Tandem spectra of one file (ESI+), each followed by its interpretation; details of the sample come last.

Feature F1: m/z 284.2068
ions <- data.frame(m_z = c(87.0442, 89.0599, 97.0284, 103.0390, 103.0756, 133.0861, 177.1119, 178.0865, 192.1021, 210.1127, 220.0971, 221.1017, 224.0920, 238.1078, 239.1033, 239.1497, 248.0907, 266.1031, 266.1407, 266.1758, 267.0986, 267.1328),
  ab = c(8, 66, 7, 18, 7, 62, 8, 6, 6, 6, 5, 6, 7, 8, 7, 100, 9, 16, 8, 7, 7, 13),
  ann = c("C4H7O2+", "C4H9O2+", "C5H5O2+", "C4H7O3+", "C5H11O2+", "C6H13O3+", NA, NA, NA, NA, NA, NA, NA, NA, NA, "C10H23O6+ (loss of C2H7N)", NA, NA, NA, NA, NA, NA))
ID: Ion C12H30NO6+, likely [M+NH4]+ of C12H26O6; structure open. RT = 125 s.
Possible structures for C12H26O6 [M+NH4]+ (probability): 0.41 3,6,9,12,15-Pentaoxaheptadecan-1-ol, CCOCCOCCOCCOCCOCCO; 0.59 not listed

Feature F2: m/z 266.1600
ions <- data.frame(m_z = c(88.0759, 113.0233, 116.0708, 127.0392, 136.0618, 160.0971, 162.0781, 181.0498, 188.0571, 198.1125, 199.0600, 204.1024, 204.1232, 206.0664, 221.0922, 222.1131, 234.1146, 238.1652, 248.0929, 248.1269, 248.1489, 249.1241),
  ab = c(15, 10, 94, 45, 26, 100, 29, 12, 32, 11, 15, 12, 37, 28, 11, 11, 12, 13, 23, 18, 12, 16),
  ann = c("C4H10NO+", "C5H5O3+", "C5H10NO2+", "C6H7O3+", NA, "C7H14NO3+", NA, NA, NA, "C10H16NO3+ (loss of CH8O3)", NA, NA, "C9H18NO4+ (loss of C2H6O2)", NA, NA, NA, NA, "C10H24NO5+ (loss of CO)", NA, NA, "C11H22NO5+ (loss of H2O)", NA))
ID: Tentative composition C11H24NO6+. RT = 127 s

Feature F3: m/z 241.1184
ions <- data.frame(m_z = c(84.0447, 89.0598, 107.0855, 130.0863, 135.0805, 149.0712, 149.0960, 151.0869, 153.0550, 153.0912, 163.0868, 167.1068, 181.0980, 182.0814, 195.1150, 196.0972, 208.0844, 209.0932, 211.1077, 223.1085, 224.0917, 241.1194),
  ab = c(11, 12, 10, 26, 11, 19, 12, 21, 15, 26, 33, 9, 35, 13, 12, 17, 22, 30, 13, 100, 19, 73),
  ann = c("C4H6NO+", "C4H9O2+", "C8H11+", "C6H12NO2+", "C9H11O+", "C8H9N2O+ (loss of C3H8O3)", "C10H13O+ (loss of CH4N2O3)", "C8H11N2O+ (loss of C3H6O3)", "C8H9O3+ (loss of C3H8N2O)", "C9H13O2+ (loss of C2H4N2O2)", "C9H11N2O+ (loss of C2H6O3)", "C10H15O2+ (loss of CH2N2O2)", "C9H13N2O2+ (loss of C2H4O2)", "C9H12NO3+ (loss of C2H5NO)", NA, "C10H14NO3+ (loss of CH3NO)", "C10H12N2O3+•", "C10H13N2O3+ (loss of CH4O)", "C10H15N2O3+ (loss of CH2O)", "C11H15N2O3+ (loss of H2O)", "C11H14NO4+ (loss of NH3)", "C11H17N2O4+ (precursor)"))
ID: Ion C11H17N2O4+, likely [M+H]+ of C11H16N2O4; structure open. RT = 128 s

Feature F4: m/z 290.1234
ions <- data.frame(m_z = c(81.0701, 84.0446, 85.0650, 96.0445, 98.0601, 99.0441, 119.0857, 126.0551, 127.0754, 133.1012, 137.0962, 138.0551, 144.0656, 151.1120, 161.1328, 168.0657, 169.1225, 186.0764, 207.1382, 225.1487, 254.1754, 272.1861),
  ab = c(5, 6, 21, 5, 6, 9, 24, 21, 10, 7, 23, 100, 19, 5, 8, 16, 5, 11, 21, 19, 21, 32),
  ann = c("C6H9+", "C4H6NO+", "C5H9O+", "C5H6NO+", "C5H8NO+", "C5H7O2+", "C9H11+", "C6H8NO2+", "C7H11O2+", "C10H13+", "C9H13O+", "C7H8NO2+", "C6H10NO3+", "C10H15O+", NA, "C8H10NO3+", "C10H17O2+", "C8H12NO4+", NA, NA, NA, NA))
ID: Ion C12H20NO7+, likely [M+H]+ of C12H19NO7; structure open. RT = 135 s

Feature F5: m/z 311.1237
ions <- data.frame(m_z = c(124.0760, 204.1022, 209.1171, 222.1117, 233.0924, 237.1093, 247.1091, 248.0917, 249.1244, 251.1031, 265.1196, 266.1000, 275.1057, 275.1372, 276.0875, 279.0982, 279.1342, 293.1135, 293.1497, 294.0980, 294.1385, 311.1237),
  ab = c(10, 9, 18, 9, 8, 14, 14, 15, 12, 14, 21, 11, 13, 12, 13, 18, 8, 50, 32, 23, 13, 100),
  ann = c("C7H10NO+", "C12H14NO2+", "C12H17O3+", NA, "C12H13N2O3+ (loss of C2H6O3)", NA, NA, "C13H14NO4+ (loss of CH5NO2)", "C13H17N2O3+ (loss of CH2O3)", "C12H15N2O4+ (loss of C2H4O2)", "C13H17N2O4+ (loss of CH2O2)", NA, NA, NA, "C14H14NO5+ (loss of H2O + NH3)", "C13H15N2O5+ (loss of CH4O)", NA, "C14H17N2O5+ (loss of H2O)", NA, "C14H16NO6+ (loss of NH3)", NA, "C14H19N2O6+ (precursor)"))
ID: Ion C14H19N2O6+, likely [M+H]+ of C14H18N2O6; structure open. RT = 135 s

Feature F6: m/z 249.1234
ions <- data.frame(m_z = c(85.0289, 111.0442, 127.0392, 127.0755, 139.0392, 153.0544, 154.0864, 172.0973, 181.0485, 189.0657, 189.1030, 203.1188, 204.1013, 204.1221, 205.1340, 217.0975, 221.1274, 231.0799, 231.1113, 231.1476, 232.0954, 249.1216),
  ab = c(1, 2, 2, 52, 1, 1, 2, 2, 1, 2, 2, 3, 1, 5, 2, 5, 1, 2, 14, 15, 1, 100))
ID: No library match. Candidate ion formulas, none certain: C13H17N2O3+, score 0.93. The first would be C13H16N2O3 as [M+H]+. Assuming C13H17N2O3+: assigned ions: 217.0975 C12H13N2O2+, 205.1340 C12H17N2O+, 203.1188 C12H15N2O+, 189.1030 C11H13N2O+, 189.0657 C10H9N2O2+, 127.0755 C7H11O2+, 127.0392 C6H7O3+. RT = 141 s

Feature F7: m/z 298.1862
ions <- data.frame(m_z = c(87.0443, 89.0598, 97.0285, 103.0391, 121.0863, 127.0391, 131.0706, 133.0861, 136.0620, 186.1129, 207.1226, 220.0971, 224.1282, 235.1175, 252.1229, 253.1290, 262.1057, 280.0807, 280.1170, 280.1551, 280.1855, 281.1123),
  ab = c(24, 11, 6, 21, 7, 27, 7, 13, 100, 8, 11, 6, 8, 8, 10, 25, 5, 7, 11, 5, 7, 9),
  ann = c("C4H7O2+", "C4H9O2+", "C5H5O2+", "C4H7O3+", "C5H13O3+", "C6H7O3+", "C6H11O3+", "C6H13O3+", NA, "C9H16NO3+", "C9H19O5+ (loss of C3H9NO2)", NA, NA, "C10H19O6+ (loss of C2H9NO)", NA, "C10H21O7+ (loss of C2H7N)", NA, NA, NA, NA, NA, NA))
ID: Tentative composition C12H28NO7+. RT = 145 s

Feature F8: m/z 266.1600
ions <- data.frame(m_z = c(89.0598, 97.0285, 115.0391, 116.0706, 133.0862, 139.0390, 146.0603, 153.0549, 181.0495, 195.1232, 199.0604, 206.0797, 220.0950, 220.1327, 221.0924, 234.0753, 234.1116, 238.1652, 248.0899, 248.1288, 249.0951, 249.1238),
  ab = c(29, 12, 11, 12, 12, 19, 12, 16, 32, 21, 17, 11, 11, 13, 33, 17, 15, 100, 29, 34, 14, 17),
  ann = c("C4H9O2+", "C5H5O2+", "C5H7O3+", "C5H10NO2+", "C6H13O3+", "C7H7O3+", "C9H8NO+", "C8H9O3+", NA, "C8H19O5+ (loss of C3H5NO)", NA, NA, NA, NA, NA, NA, NA, "C10H24NO5+ (loss of CO)", NA, NA, NA, NA))
ID: Tentative composition C11H24NO6+. The call may need more than this one scan. RT = 150 s

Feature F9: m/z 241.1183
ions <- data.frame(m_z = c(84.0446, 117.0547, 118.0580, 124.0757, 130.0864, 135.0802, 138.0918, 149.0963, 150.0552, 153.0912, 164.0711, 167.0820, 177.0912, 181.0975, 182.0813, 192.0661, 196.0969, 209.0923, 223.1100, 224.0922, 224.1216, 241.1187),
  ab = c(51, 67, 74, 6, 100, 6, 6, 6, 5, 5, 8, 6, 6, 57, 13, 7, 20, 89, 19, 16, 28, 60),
  ann = c("C4H6NO+", "C5H9O3+", NA, "C7H10NO+", "C6H12NO2+", "C9H11O+", "C8H12NO+", "C10H13O+ (loss of CH4N2O3)", "C8H8NO2+ (loss of C3H9NO2)", "C9H13O2+ (loss of C2H4N2O2)", "C9H10NO2+ (loss of C2H7NO2)", "C8H11N2O2+ (loss of C3H6O2)", NA, "C9H13N2O2+ (loss of C2H4O2)", "C9H12NO3+ (loss of C2H5NO)", "C10H10NO3+ (loss of CH7NO)", "C10H14NO3+ (loss of CH3NO)", "C10H13N2O3+ (loss of CH4O)", NA, "C11H14NO4+ (loss of NH3)", NA, "C11H17N2O4+ (precursor)"))
ID: Ion C11H17N2O4+, likely [M+H]+ of C11H16N2O4; structure open. RT = 154 s

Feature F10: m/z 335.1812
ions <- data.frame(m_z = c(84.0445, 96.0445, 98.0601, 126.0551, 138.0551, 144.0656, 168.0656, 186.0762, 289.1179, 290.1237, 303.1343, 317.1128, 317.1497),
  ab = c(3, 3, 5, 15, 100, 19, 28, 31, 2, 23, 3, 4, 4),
  ann = c(NA, NA, "C5H8NO+", "C6H8NO2+", "C7H8NO2+", "C6H10NO3+", "C8H10NO3+", "C8H12NO4+", NA, "C12H20NO7+ (loss of C2H7N)", NA, NA, NA))
ID: Tentative composition C14H27N2O7+. RT = 157 s

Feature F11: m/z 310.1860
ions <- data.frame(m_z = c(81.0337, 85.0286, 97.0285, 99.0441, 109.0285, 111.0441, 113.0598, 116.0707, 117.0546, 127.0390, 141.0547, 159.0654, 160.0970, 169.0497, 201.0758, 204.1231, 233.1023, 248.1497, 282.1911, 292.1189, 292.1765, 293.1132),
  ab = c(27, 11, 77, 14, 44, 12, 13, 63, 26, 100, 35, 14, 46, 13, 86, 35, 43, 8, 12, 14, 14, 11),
  ann = c("C5H5O+", "C4H5O2+", "C5H5O2+", "C5H7O2+", "C6H5O2+", "C6H7O2+", "C6H9O2+", NA, "C5H9O3+", "C6H7O3+", "C7H9O3+", "C7H11O4+", "C7H14NO3+", "C8H9O4+", NA, "C9H18NO4+", "C10H17O6+ (loss of C3H11NO)", "C11H22NO5+ (loss of C2H6O2)", "C12H28NO6+ (loss of CO)", NA, "C13H26NO6+ (loss of H2O)", NA))
ID: Tentative composition C13H28NO7+. RT = 158 s

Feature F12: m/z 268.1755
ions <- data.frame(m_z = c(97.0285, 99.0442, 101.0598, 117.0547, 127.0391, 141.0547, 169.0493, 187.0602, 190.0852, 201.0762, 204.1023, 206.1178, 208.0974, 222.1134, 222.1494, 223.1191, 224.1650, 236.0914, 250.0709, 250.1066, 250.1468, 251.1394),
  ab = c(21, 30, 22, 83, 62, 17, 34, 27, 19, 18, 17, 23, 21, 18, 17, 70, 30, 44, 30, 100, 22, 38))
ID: Tentative composition C11H26NO6+. The call may need more than this one scan. RT = 163 s

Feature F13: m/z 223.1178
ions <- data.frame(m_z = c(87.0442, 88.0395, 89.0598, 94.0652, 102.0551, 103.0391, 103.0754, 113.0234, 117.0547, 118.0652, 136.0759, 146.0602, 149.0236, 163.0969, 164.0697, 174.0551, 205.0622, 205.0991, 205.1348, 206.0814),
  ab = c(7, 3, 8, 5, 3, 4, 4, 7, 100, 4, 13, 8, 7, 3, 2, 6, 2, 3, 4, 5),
  ann = c("C4H7O2+", NA, "C4H9O2+", NA, NA, NA, "C5H11O2+", "C5H5O3+", "C5H9O3+", NA, NA, NA, NA, NA, NA, NA, NA, NA, NA, NA))
ID: Ion C9H19O6+, likely [M+H]+ of C9H18O6; structure open. This scan alone may not settle the call. RT = 169 s

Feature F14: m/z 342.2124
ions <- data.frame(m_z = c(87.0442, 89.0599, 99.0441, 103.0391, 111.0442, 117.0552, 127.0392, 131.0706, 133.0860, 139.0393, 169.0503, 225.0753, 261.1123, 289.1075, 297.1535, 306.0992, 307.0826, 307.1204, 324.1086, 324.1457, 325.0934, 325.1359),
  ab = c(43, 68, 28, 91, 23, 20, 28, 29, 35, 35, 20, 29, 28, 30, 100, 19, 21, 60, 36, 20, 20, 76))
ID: Ion C14H32NO8+, likely [M+NH4]+ of C14H28O8; structure open. RT = 175 s

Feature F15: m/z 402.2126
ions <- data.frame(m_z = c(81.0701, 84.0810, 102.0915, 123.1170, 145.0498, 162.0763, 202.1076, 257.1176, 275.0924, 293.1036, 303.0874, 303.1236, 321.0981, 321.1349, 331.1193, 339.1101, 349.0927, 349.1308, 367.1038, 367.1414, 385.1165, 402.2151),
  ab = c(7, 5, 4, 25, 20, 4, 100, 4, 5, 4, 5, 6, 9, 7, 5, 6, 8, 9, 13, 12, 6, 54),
  ann = c("C6H9+", "C5H10N+", NA, "C9H15+", "C6H9O4+", "C6H12NO4+", "C9H16NO4+", NA, NA, NA, NA, "C17H19O5+ (loss of C2H13NO3)", NA, NA, NA, NA, NA, NA, NA, NA, NA, "C19H32NO8+ (precursor)"))
ID: Ion C19H32NO8+, likely [M+H]+ of C19H31NO8; structure open. RT = 182 s.
Possible structures for C19H31NO8 [M+H]+ (probability): 0.22 CC1(C)CC(OC(=O)CCC(=O)O)CC(C)(C)N1CCOC(=O)CCC(=O)O (in silico); 0.78 not listed

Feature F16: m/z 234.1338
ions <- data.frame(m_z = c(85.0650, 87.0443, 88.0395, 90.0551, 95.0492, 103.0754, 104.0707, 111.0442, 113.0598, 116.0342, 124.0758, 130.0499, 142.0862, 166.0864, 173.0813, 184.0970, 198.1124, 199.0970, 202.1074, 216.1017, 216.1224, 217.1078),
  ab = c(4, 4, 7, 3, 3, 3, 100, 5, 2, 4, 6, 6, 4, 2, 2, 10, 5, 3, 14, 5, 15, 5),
  ann = c("C5H9O+", "C4H7O2+", "C3H6NO2+", NA, NA, NA, "C4H10NO2+", "C6H7O2+", NA, NA, "C7H10NO+", "C5H8NO3+", NA, NA, NA, "C9H14NO3+ (loss of CH6O2)", "C10H16NO3+ (loss of 2 H2O)", NA, "C9H16NO4+ (loss of CH4O)", NA, "C10H18NO4+ (loss of H2O)", "C10H17O5+ (loss of NH3)"))
ID: [M+H]+ of C10H19NO5; best candidate, uncertain: Methyl pantothenate, COC(=O)CCNC(=O)C(O)C(C)(C)CO. Class: Carboxylic acids and derivatives. RT = 182 s.
Possible structures for C10H19NO5 [M+H]+ (probability): 0.63 Methyl pantothenate, COC(=O)CCNC(=O)C(O)C(C)(C)CO; 0.37 not listed

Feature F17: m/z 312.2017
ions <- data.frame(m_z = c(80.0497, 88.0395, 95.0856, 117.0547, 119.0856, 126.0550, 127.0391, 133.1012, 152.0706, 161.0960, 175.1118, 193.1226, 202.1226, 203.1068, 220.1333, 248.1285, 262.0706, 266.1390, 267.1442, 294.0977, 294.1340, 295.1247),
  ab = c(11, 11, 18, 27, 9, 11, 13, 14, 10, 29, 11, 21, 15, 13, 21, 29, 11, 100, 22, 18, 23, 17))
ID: Tentative composition C13H30NO7+. The call may need more than this one scan. RT = 194 s

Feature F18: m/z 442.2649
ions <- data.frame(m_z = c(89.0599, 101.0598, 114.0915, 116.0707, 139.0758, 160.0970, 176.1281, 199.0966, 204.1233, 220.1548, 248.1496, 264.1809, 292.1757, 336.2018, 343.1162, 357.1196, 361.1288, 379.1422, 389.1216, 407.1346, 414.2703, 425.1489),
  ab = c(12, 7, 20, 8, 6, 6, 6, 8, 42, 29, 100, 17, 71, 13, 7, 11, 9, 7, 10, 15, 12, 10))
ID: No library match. Candidate ion formulas, none certain: C19H40NO10+, score 0.90. Assuming C19H40NO10+: peaks explained: 414.2703 C18H40NO9+, 336.2018 C15H30NO7+, 292.1757 C13H26NO6+, 264.1809 C12H26NO5+, 248.1496 C11H22NO5+, 220.1548 C10H22NO4+, 204.1233 C9H18NO4+, 199.0966 C10H15O4+, 176.1281 C8H18NO3+, 160.0970 C7H14NO3+, 139.0758 C8H11O2+, 101.0598 C5H9O2+, 89.0599 C4H9O2+. Mass differences fit CO to 414.2703. RT = 214 s

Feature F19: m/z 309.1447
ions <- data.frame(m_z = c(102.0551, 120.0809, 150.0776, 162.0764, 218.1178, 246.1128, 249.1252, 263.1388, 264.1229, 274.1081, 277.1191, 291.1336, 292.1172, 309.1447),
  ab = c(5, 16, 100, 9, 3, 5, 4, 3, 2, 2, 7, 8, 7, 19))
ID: Tentative composition C15H21N2O5+. RT = 218 s

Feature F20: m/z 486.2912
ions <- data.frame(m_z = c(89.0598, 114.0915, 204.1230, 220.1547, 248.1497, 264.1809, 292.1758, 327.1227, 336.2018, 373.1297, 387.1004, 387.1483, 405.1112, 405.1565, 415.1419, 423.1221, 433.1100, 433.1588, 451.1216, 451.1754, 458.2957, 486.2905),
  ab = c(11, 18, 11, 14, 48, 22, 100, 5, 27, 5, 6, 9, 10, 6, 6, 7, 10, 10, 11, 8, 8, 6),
  ann = c("C4H9O2+", "C6H12NO+", "C9H18NO4+", "C10H22NO4+", "C11H22NO5+", "C12H26NO5+", "C13H26NO6+", NA, "C15H30NO7+", NA, NA, NA, NA, NA, NA, NA, NA, NA, NA, NA, "C20H44NO10+ (loss of CO)", "C21H44NO11+ (precursor)"))
ID: Tentative composition C21H44NO11+. RT = 227 s.
Possible structures for C21H43NO11 [M+H]+ (probability): 0.10 O=CN(CCOCCOCCOCCOCCO)CCOCCOCCOCCOCCO (in silico); 0.03 O=CN(CCOCCOCCOCCO)CCOCCOCCOCCOCCOCCO (in silico); 0.87 not listed

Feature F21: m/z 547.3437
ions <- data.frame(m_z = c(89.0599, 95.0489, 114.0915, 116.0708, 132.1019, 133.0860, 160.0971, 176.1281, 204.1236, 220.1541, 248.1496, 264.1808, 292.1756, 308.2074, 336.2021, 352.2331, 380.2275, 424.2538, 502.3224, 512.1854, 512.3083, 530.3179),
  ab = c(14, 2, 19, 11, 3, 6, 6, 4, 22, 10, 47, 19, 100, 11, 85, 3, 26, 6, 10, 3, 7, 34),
  ann = c("C4H9O2+", NA, "C6H12NO+", "C5H10NO2+", NA, "C6H13O3+", "C7H14NO3+", "C8H18NO3+", "C9H18NO4+", "C10H22NO4+", "C11H22NO5+", "C12H26NO5+", "C13H26NO6+", "C14H30NO6+", NA, NA, NA, NA, "C22H48NO11+ (loss of CH3NO)", NA, "C23H46NO11+ (loss of H2O + NH3)", "C23H48NO12+ (loss of NH3)"))
ID: Ion C23H51N2O12+, likely [M+NH4]+ of C23H47NO12; structure open. RT = 239 s

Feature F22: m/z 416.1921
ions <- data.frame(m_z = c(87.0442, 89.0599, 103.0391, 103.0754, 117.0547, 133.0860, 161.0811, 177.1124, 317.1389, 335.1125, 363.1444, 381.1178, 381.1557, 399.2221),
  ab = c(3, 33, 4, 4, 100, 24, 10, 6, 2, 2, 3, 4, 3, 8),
  ann = c(NA, "C4H9O2+", "C4H7O3+", "C5H11O2+", "C5H9O3+", "C6H13O3+", "C7H13O4+", "C8H17O4+", NA, NA, NA, NA, NA, NA))
ID: Tentative composition C19H30NO9+. RT = 248 s.
Possible structures for C19H26O9 [M+NH4]+ (probability): 0.31 COC(=O)COCCOCCOCCOCCOC(=O)C(=O)c1ccccc1; 0.69 not listed

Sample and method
Source given for the study: Ocean Environmental Samples
Mass spectrometer: Q Exactive
Sample: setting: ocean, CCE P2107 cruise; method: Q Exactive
Dataset: 220420 CCEP2107JA EnvMetabOrbi
Keywords: Ocean
